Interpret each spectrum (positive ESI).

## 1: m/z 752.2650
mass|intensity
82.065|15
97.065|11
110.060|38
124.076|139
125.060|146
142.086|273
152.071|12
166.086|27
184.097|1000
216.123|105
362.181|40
Tentative formulas, best first: C31H46NO20+ 0.13. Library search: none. tR 2.6 min.

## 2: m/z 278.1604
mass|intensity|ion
97.065|337|C6H9O+
99.044|295|C5H7O2+
103.039|436|C4H7O3+
109.065|244|C7H9O+
111.044|118|C6H7O2+
115.075|157|C6H11O2+
123.080|284|
137.060|253|C8H9O2+
139.075|354|C8H11O2+
141.054|412|C7H9O3+
141.091|312|C8H13O2+
151.075|285|C9H11O2+
155.070|302|
169.085|152|C9H13O3+
179.070|155|C10H11O3+
179.107|132|C11H15O2+
183.065|232|C9H11O4+
183.101|188|C10H15O3+
197.081|1000|C10H13O4+
197.117|119|C11H17O3+
201.076|154|C9H13O5+
207.102|134|C12H15O3+
215.092|447|C10H15O5+
225.076|302|
225.112|300|C12H17O4+
243.087|623|
243.123|228|C12H19O5+
261.098|177|
Best ion formula, uncertain: C12H24NO6+. tR 2.8 min.

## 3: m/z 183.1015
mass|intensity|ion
56.942|17|
67.054|24|
72.937|50|
81.070|12|
90.948|39|
91.054|12|
93.070|23|
95.049|20|
95.086|308|C7H11+
97.065|14|
97.969|19|
109.065|29|
109.101|39|
113.060|13|
113.964|247|
119.086|106|C9H11+
121.101|67|C9H13+
123.081|1000|
124.076|12|
125.060|30|
131.974|109|
137.060|16|
137.096|186|C9H13O+
141.959|74|
147.080|58|C10H11O+
159.969|99|
165.091|92|C10H13O2+
183.101|132|C10H15O3+ precursor
Ion C10H15O3+, likely [M+H]+ of C10H14O3; structure open. tR 3.0 min.

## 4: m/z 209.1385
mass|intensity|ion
59.049|1000|C3H7O+
81.070|53|C6H9+
84.960|100|
89.060|698|C4H9O2+
93.070|100|C7H9+
99.044|53|C5H7O2+
103.076|978|C5H11O2+
107.086|91|C8H11+
109.065|124|C7H9O+
121.065|78|C8H9O+
121.101|69|
123.081|107|
133.086|223|C6H13O3+
135.081|104|
139.075|57|C8H11O2+
145.101|53|
147.101|74|C7H15O3+
149.060|54|
149.096|144|
151.075|110|
163.075|127|
163.111|66|
167.070|54|
167.107|50|
181.085|68|
191.069|56|
191.106|99|
209.136|107|C9H21O5+ precursor
[M+H]+ of C9H20O5; a weak lead is COCCOCCOCCOCCO or something close to it. tR 2.9 min.
Possible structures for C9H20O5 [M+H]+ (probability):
- 42% COCCOCCOCCOCCO
- 58% not listed

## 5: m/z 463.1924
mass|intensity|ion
60.045|75|C2H6NO+
82.065|37|
83.049|75|C5H7O+
84.044|94|C4H6NO+
90.000|14|
91.058|14|
98.060|31|
110.060|51|C6H8NO+
111.044|177|C6H7O2+
126.055|180|C6H8NO2+
128.071|220|C6H10NO2+
138.055|32|
152.070|35|
170.081|1000|C8H12NO3+
188.092|542|C8H14NO4+
347.120|14|
Best ion formula, uncertain: C19H31N2O11+. tR 2.6 min.

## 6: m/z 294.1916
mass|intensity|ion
61.029|141|C2H5O2+
83.049|140|C5H7O+
93.070|229|C7H9+
95.049|480|C6H7O+
97.065|503|C6H9O+
101.060|260|C5H9O2+
109.065|105|C7H9O+
111.044|125|C6H7O2+
111.081|349|C7H11O+
113.060|386|C6H9O2+
115.076|1000|C6H11O2+
127.039|180|C6H7O3+
127.075|128|C7H11O2+
131.070|116|C6H11O3+
135.080|183|C9H11O+
139.075|107|C8H11O2+
145.050|137|C6H9O4+
153.091|424|C9H13O2+
155.070|107|C8H11O3+
163.075|285|C10H11O2+
173.081|147|
181.086|281|C10H13O3+
195.102|119|C11H15O3+
199.096|244|C10H15O4+
213.113|324|C11H17O4+
241.108|150|
259.118|480|
277.128|120|
Ion C13H28NO6+, likely [M+NH4]+ of C13H24O6; structure open. This scan alone may not settle the call. tR 3.0 min.

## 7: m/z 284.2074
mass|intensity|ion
70.065|15|
84.081|33|
87.044|45|C4H7O2+
89.060|568|C4H9O2+
103.039|176|C4H7O3+
107.071|18|
110.097|102|
121.086|33|
123.080|17|
128.107|188|
129.055|16|
131.070|30|
133.086|464|C6H13O3+
147.065|35|
151.096|47|C6H15O4+
167.107|69|C10H15O2+
177.112|80|
195.123|35|
207.123|47|C9H19O5+
219.998|15|
221.102|24|
235.118|25|
239.149|1000|C10H23O6+
243.014|27|
249.097|27|
253.128|127|
266.103|34|
266.175|15|
[M+NH4]+ of C12H26O6; best candidate, uncertain: 3,6,9,12,15-Pentaoxaheptadecan-1-ol, CCOCCOCCOCCOCCOCCO. tR 2.7 min.
Possible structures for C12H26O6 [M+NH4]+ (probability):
- 51% 3,6,9,12,15-Pentaoxaheptadecan-1-ol, CCOCCOCCOCCOCCOCCO
- 49% not listed

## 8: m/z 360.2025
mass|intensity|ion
62.060|66|C2H8NO+
70.065|14|
72.045|12|
72.081|23|
74.097|25|
81.070|40|C6H9+
84.081|50|C5H10N+
86.097|130|C5H12N+
87.044|12|
100.112|83|C6H14N+
102.092|1000|C5H12NO+
109.064|13|
113.059|14|
123.117|214|C9H15+
125.060|12|
128.107|70|C7H14NO+
130.159|20|
159.029|15|
174.876|10|
199.180|33|
227.176|24|
245.046|14|
255.034|14|
258.989|13|
319.047|18|
360.202|640|C17H30NO7+ precursor
Ion C17H30NO7+, likely [M+H]+ of C17H29NO7; structure open. tR 2.7 min.
Possible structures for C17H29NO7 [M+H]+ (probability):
- 13% CC1(C)CC(OC(=O)CC(CC(=O)O)C(=O)O)CC(C)(C)N1CCO (in silico)
- 87% not listed

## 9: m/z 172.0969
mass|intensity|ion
55.055|75|C4H7+
72.081|276|C4H10N+
83.086|56|C6H11+
84.045|478|C4H6NO+
89.940|132|
94.073|118|
96.045|82|C5H6NO+
98.060|609|C5H8NO+
100.040|54|C4H6NO2+
101.024|71|C4H5O3+
101.060|146|C5H9O2+
107.951|170|
109.065|69|C7H9O+
111.081|410|C7H11O+
112.084|590|
113.047|145|
125.961|176|
126.055|212|C6H8NO2+
126.091|286|C7H12NO+
127.075|62|C7H11O2+
128.071|225|C6H10NO2+
130.086|121|C6H12NO2+
130.966|392|
137.060|52|C8H9O2+
140.071|136|C7H10NO2+
148.977|1000|
154.086|356|C8H12NO2+
172.096|328|C8H14NO3+ precursor
Best ion formula, uncertain: C8H14NO3+. tR 2.6 min.

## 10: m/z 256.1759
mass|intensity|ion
70.065|27|
89.060|1000|C4H9O2+ (*CCOCCO)
97.065|28|
109.065|152|C7H9O+
110.097|40|
111.044|50|C6H7O2+
111.081|33|
123.081|43|
128.070|28|
128.107|26|
133.086|626|C6H13O3+ (*CCOCCOCCO)
137.060|27|
151.075|31|
151.097|52|C6H15O4+ (*OCCOCCOCCO)
152.071|29|
165.070|38|
169.085|100|
177.112|92|C8H17O4+ (*CCOCCOCCOCCO)
183.081|133|
195.124|29|
210.076|38|
210.113|35|
211.075|70|
215.092|40|
238.107|63|
238.145|33|
239.070|35|
239.149|822|C10H23O6+
Likely pentaethylene glycol, OCCOCCOCCOCCOCCO (C10H22O6, [M+NH4]+). Likely class: Organooxygen compounds. tR 2.8 min.
Possible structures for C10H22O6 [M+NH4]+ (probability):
- 87% pentaethylene glycol, OCCOCCOCCOCCOCCO
- 13% not listed

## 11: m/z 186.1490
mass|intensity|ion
79.054|7|
81.070|25|C6H9+
95.086|15|
105.070|22|C8H9+
109.065|6|
110.060|6|
123.081|85|
123.117|390|C9H15+
126.055|5|
126.091|12|
128.071|6|
133.065|8|
140.106|6|
140.143|79|C9H18N+
144.102|6|
151.075|151|
168.102|54|
168.138|298|C10H18NO+
169.122|11|
186.149|1000|C10H20NO2+ precursor
Ion C10H20NO2+, likely [M+H]+ of C10H19NO2; structure open. tR 2.9 min.

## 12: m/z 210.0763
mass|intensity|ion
59.049|95|C3H7O+
60.053|39|
87.044|125|C4H7O2+
89.060|190|C4H9O2+
90.063|139|
109.065|107|C7H9O+
110.060|48|C6H8NO+
122.060|114|C7H8NO+
134.090|43|
136.075|169|C8H10NO+
138.091|58|C8H12NO+
140.071|65|C7H10NO2+
150.054|81|C8H8NO2+
150.091|43|
151.075|76|C9H11O2+
152.070|45|C8H10NO2+
152.080|38|
154.086|66|C8H12NO2+
164.070|194|C9H10NO2+
164.107|220|
166.086|45|C9H12NO2+
168.065|56|C8H10NO3+
168.982|74|
182.081|425|C9H12NO3+
192.065|441|C10H10NO3+
192.102|1000|
192.138|45|
210.076|970|C10H12NO4+ precursor
The ion is C10H12NO4+. tR 2.8 min.

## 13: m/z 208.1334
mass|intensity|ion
58.065|36|C3H8N+
60.081|22|C3H10N+
84.960|346|
87.044|9|
93.070|8|
102.971|56|
105.070|82|C8H9+
107.049|9|
120.981|18|
121.065|26|C8H9O+
121.089|13|
123.080|6|
125.986|84|
131.085|64|C10H11+
143.997|130|
146.060|62|C9H8NO+
148.112|10|
149.060|134|C9H9O2+
149.096|17|C10H13O+
162.007|15|
162.128|115|C11H16N+
166.086|8|
167.070|10|
189.968|21|
190.048|10|
190.085|14|
190.123|290|C12H16NO+
208.133|1000|C12H18NO2+ precursor
The ion is C12H18NO2+. This scan alone may not settle the call. tR 2.7 min.

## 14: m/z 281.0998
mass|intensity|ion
72.044|84|C3H6NO+
74.060|27|
81.070|26|
87.044|44|C4H7O2+
97.065|66|C6H9O+
99.044|42|C5H7O2+
101.060|28|
109.065|37|
111.044|25|
115.076|107|C6H11O2+
120.066|101|C4H10NO3+
123.080|26|
126.091|26|
136.062|1000|
142.058|24|
146.053|26|
148.059|109|
159.080|26|
160.084|29|
161.096|30|
162.041|634|C6H4N5O+
175.074|24|
199.004|28|
217.085|31|
221.092|27|
246.105|37|
263.102|46|
281.099|478|C10H13N6O4+ precursor
[M+H]+ of C10H12N6O4; best candidate, uncertain: 3-hydroxy-2-(7H-purin-6-ylcarbamoylamino)butanoic acid, CC(O)C(NC(=O)Nc1ncnc2nc[nH]c12)C(=O)O. tR 2.8 min.
Possible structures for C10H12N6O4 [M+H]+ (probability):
- 61% 3-hydroxy-2-(7H-purin-6-ylcarbamoylamino)butanoic acid, CC(O)C(NC(=O)Nc1ncnc2nc[nH]c12)C(=O)O
- 39% not listed

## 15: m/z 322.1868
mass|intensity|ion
75.044|240|C3H7O2+
83.049|273|C5H7O+
97.065|166|C6H9O+
101.060|1000|C5H9O2+
109.065|107|C7H9O+
111.044|105|C6H7O2+
111.081|116|C7H11O+
113.060|118|C6H9O2+
115.075|165|C6H11O2+
123.081|101|
125.060|102|C7H9O2+
130.159|98|
139.075|121|C8H11O2+
141.055|127|C7H9O3+
141.091|216|C8H13O2+
153.091|78|C9H13O2+
157.086|83|C8H13O3+
163.075|84|C10H11O2+
169.086|120|C9H13O3+
181.086|258|
199.096|116|
209.081|73|C11H13O4+
223.097|76|C12H15O4+
227.091|101|C11H15O5+
241.107|237|C12H17O5+
259.118|215|C12H19O6+
269.103|101|
287.113|247|
Ion C14H28NO7+, likely [M+NH4]+ of C14H24O7; structure open. tR 3.0 min.

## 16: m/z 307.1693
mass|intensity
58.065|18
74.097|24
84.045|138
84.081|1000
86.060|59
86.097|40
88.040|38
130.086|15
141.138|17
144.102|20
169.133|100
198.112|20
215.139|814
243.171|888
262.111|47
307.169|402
Tentative formulas, best first: C13H27N2O4S+ 0.74. Top candidate: [M+H]+ of C13H26N2O4S. Under C13H27N2O4S+: fragment formulas: 262.111 C11H20NO4S+, 243.171 C12H23N2O3+, 215.139 C10H19N2O3+, 169.133 C9H17N2O+, 86.060 C4H8NO+, 84.081 C5H10N+, 84.045 C4H6NO+. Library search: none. tR 2.7 min.

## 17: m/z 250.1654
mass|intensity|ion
81.070|73|C6H9+
95.086|66|C7H11+
97.065|197|C6H9O+
103.039|114|C4H7O3+
109.065|485|C7H9O+
111.044|51|C6H7O2+
111.081|53|C7H11O+
113.060|406|C6H9O2+
115.076|848|C6H11O2+
123.080|141|
127.075|158|C7H11O2+
137.060|68|C8H9O2+
141.091|128|C8H13O2+
143.070|56|
145.086|54|C7H13O3+
151.075|120|C9H11O2+
155.070|251|C8H11O3+
169.086|1000|C9H13O3+
173.081|216|C8H13O4+
179.070|74|
179.106|48|C11H15O2+
187.096|304|C9H15O4+
197.081|110|
197.117|59|C11H17O3+
204.138|46|
215.092|503|
233.102|236|
233.138|78|C11H21O5+
Ion C11H24NO5+, likely [M+NH4]+ of C11H20O5; structure open. tR 2.8 min.

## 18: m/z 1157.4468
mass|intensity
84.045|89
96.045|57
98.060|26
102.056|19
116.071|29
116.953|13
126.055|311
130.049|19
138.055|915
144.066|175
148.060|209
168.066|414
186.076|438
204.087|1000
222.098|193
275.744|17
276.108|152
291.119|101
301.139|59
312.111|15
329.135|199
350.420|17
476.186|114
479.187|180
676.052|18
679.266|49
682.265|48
By mass alone: 144.066 C6H10NO3+, 84.045 C4H6NO+. No confident formula. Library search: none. tR 2.8 min.

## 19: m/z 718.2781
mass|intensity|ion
109.028|13|
126.055|314|C6H8NO2+
127.040|12|
138.055|1000|C7H8NO2+
139.058|25|
144.066|165|C6H10NO3+
168.066|439|C8H10NO3+
169.068|11|
184.097|19|
186.076|431|C8H12NO4+
187.079|14|
204.087|935|C8H14NO5+
205.090|25|
222.098|95|C8H16NO6+
276.108|254|C11H18NO7+
294.118|13|
479.187|151|
480.191|14|
589.177|13|
682.267|37|
Ion C28H48NO20+, likely [M+H]+ of C28H47NO20; structure open. tR 2.7 min.

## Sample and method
Study organism: Cyanobacteria
Instrument: Q Exactive
Study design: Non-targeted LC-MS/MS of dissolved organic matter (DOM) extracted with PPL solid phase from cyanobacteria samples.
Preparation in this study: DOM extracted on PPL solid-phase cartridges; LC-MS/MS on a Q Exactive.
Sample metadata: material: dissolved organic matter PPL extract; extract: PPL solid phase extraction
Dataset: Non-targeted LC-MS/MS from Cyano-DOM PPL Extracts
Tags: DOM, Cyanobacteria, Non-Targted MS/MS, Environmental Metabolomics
